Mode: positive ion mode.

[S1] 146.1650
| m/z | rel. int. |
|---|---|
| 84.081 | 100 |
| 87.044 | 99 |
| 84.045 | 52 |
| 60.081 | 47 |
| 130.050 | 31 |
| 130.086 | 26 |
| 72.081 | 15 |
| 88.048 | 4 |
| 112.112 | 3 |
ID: Ion formula C7H20N3+; adduct and structure open. Much of the strong signal is not assigned to this ion. The spectrum may be mixed. RT = 0.5 min Collision energy 40.

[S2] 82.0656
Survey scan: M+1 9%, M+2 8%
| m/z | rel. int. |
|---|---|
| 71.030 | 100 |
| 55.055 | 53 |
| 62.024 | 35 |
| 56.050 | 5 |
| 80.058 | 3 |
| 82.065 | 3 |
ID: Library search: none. Formula: undetermined. Precursor loses HCN to 55.055. Fragments with one fitting formula: 55.055 C4H7+. RT = 0.5 min Collision energy 40.

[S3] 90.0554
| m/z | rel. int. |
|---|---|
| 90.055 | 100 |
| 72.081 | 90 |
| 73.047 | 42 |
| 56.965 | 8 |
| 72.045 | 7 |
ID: Ion formula C3H8NO2+; adduct and structure open. RT = 0.5 min Collision energy 40.

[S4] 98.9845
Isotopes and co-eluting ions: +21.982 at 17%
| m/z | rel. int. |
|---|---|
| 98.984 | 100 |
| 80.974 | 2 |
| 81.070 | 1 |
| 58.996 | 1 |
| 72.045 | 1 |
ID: Ion formula H4O4P+; adduct and structure open. Possibly formed in the source. RT = 0.5 min Collision energy 40.

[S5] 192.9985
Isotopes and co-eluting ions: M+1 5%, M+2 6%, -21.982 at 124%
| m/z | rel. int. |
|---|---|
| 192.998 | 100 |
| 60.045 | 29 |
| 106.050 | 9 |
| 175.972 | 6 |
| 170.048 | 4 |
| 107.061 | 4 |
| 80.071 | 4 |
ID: Tentative composition C4H7KN2NaO3+. This ion alone may not settle the call. Confidence 0.88. RT = 0.5 min Collision energy 40.
Peaks: 192.998: C4H7KN2NaO3+ precursor; 175.972: C4H4KNNaO3+ (NH3 lost); 60.045: C2H6NO+ (C2HKNNaO2 lost)

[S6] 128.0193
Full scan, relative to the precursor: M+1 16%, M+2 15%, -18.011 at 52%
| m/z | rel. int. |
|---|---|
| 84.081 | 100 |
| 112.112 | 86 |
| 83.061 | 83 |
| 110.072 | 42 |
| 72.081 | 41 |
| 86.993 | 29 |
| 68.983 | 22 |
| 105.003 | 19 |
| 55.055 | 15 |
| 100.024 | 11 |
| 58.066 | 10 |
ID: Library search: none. Formula: undetermined. Precursor loses CO to 100.024. RT = 0.5 min Collision energy 40.

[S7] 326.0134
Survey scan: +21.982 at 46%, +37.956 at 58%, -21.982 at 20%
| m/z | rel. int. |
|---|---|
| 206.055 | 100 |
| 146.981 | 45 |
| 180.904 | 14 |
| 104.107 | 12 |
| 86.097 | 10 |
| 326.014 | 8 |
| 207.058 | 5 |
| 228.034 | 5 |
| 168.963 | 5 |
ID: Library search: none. Formula: undetermined. Fragments with one fitting formula: 104.107 C5H14NO+, 86.097 C5H12N+. RT = 0.5 min Collision energy 40.

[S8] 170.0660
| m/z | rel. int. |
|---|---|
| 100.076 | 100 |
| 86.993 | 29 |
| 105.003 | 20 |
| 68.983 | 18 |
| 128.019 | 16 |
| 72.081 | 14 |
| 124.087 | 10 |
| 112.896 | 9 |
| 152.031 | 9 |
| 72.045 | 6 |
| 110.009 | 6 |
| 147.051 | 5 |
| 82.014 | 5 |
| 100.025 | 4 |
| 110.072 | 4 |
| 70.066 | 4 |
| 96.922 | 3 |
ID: Reads as magnesium adduct ion (MgC6H12NO3+). Confidence 0.58. The spectrum may be mixed. RT = 0.5 min Collision energy 40.

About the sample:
Species: Homo sapiens
Instrument: Thermo Orbitrap Exploris 120
Preparation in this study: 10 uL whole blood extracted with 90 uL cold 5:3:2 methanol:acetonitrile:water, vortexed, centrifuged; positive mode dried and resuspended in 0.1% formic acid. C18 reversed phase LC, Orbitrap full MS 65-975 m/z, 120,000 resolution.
Material: whole blood
Method: positive ion mode, C18
This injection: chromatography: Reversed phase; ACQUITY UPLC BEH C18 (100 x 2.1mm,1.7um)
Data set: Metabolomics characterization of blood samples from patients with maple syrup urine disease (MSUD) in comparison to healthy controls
